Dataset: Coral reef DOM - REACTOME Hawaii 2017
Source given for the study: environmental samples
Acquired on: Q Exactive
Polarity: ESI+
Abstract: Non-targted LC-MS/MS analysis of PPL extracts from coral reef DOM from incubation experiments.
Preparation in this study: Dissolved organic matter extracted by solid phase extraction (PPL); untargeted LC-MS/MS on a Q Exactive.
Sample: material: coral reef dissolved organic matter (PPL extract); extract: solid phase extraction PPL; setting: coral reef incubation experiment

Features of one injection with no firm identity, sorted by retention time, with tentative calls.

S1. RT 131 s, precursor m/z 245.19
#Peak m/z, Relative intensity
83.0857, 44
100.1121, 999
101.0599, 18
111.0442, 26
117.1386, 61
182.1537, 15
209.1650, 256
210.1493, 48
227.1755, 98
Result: No formula scored well. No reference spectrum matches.

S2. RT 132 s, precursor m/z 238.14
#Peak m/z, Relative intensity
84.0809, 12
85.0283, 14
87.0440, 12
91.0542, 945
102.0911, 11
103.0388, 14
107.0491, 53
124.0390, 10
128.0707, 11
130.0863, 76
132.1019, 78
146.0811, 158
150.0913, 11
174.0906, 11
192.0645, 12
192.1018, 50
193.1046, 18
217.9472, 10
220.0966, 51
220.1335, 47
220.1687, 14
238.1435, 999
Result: Small ions: 146.0811 C6H12NO3+, 132.1019 C6H14NO2+, 130.0863 C6H12NO2+. No formula scored well. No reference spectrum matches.

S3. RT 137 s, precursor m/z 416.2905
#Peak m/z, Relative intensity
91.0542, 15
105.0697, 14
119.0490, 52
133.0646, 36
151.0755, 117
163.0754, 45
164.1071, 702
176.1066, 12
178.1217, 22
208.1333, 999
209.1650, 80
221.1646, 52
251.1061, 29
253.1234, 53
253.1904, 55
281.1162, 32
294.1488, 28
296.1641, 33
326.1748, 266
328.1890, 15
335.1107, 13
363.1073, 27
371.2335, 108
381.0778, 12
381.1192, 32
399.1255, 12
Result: Small ions: 164.1071 C10H14NO+. No formula scored well. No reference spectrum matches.

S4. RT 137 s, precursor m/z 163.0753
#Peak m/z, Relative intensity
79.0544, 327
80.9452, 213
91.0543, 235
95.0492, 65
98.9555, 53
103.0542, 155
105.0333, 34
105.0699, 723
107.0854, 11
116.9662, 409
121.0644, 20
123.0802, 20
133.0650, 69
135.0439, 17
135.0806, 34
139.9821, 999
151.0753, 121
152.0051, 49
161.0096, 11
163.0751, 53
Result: Small ions: 105.0699 C8H9+, 103.0542 C8H7+, 95.0492 C6H7O+, 91.0543 C7H7+, 79.0544 C6H7+. No formula scored well. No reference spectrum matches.

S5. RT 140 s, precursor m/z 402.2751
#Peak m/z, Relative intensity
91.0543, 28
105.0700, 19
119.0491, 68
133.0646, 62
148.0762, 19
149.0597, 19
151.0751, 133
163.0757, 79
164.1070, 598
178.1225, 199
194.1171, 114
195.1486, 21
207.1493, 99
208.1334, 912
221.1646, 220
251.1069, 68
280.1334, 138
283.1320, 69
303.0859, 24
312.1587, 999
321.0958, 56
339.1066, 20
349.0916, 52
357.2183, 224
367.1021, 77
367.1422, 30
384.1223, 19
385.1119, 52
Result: Small ions: 164.1070 C10H14NO+. No formula scored well. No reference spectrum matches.

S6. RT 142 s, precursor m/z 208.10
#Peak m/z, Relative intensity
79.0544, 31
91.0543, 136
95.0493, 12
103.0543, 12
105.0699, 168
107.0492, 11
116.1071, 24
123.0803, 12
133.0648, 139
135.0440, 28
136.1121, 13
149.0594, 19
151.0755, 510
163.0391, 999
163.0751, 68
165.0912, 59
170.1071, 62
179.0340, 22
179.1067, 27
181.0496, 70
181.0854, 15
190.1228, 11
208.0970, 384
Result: No formula scored well. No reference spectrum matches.

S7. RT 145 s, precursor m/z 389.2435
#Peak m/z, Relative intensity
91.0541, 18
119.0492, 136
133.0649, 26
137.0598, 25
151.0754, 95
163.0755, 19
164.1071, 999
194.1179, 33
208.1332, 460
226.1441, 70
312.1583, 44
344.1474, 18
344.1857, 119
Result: Small ions: 164.1071 C10H14NO+. No formula scored well. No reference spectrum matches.

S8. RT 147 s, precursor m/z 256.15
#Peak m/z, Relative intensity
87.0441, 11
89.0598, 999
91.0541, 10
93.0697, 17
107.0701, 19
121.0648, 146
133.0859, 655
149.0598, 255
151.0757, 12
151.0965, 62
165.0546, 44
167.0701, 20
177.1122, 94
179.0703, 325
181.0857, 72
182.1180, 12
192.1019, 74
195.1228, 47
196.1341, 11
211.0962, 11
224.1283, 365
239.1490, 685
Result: Small ions: 133.0859 C6H13O3+, 89.0598 C4H9O2+. No formula scored well. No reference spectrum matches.

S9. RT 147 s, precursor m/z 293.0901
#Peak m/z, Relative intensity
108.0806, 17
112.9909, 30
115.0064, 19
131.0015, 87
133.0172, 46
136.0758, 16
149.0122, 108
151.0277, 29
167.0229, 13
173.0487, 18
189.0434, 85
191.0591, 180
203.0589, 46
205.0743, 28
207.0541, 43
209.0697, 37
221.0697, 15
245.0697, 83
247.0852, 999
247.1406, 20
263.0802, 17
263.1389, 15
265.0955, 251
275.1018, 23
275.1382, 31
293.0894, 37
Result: Reads as metal adduct ion.

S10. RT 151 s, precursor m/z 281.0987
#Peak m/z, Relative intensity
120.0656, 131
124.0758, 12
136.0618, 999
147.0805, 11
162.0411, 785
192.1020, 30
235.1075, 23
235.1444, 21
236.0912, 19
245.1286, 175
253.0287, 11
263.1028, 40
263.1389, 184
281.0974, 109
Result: Small ions: 162.0411 C6H4N5O+, 136.0618 C5H6N5+, 120.0656 C4H10NO3+. No formula scored well. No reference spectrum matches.

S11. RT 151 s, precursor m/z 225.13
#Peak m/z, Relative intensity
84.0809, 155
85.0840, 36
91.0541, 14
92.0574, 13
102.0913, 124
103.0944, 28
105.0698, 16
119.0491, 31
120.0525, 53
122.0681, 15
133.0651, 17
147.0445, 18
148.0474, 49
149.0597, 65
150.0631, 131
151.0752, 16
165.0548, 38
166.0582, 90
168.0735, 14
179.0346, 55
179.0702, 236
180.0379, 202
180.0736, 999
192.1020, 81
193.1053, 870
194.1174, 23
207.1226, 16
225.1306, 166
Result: Composition C12H18NO3+; not identified further. The selected precursor is its M+1 isotope peak.

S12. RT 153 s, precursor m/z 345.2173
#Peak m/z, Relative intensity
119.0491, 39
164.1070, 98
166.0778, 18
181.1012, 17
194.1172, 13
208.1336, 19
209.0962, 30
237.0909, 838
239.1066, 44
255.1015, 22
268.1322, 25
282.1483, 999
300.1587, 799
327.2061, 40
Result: Small ions: 164.1070 C10H14NO+. No formula scored well. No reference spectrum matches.

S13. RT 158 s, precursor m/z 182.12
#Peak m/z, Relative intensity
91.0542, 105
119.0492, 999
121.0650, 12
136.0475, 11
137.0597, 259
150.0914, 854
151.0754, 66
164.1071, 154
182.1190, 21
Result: No formula scored well. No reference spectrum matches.

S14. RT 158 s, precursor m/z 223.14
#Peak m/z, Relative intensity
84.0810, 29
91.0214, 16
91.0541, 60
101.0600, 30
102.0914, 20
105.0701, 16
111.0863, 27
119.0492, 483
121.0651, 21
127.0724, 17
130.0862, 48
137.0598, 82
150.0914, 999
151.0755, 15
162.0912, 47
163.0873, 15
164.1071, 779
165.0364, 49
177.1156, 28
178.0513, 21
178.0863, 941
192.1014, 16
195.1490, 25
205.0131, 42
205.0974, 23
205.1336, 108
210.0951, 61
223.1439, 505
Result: No formula scored well. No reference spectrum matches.

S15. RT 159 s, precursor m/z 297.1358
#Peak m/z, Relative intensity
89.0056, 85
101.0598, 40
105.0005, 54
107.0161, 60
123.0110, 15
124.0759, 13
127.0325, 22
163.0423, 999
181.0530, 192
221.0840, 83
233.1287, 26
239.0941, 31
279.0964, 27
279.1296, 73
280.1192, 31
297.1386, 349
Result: No formula scored well. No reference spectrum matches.

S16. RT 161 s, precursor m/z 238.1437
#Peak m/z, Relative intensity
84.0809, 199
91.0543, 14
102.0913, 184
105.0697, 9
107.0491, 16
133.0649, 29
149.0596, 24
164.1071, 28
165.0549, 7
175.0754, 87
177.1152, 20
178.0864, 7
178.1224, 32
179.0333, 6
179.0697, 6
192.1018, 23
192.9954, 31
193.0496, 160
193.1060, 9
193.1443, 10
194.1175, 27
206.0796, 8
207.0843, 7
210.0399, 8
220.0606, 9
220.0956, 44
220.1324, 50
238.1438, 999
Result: Small ions: 164.1071 C10H14NO+, 102.0913 C5H12NO+, 91.0543 C7H7+, 84.0809 C5H10N+. No formula scored well. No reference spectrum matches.

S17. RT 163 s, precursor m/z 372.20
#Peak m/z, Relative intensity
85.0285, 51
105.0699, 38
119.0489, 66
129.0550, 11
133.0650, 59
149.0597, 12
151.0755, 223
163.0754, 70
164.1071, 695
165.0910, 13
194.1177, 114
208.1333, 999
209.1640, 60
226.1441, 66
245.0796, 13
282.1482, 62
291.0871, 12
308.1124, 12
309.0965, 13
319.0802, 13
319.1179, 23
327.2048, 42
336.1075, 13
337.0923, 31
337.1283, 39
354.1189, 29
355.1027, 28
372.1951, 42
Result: Small ions: 164.1071 C10H14NO+, 85.0285 C4H5O2+. No formula scored well. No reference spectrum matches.

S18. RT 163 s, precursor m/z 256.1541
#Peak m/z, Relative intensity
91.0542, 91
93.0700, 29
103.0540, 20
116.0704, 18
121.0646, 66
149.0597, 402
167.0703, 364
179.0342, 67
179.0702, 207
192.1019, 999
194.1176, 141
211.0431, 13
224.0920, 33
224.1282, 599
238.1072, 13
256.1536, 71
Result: Small ions: 91.0542 C7H7+. No formula scored well. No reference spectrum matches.

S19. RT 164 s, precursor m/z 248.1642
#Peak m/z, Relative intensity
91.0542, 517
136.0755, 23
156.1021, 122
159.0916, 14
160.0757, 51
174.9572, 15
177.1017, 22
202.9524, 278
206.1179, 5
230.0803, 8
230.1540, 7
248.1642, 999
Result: Small ions: 156.1021 C8H14NO2+, 91.0542 C7H7+. No formula scored well. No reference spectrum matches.
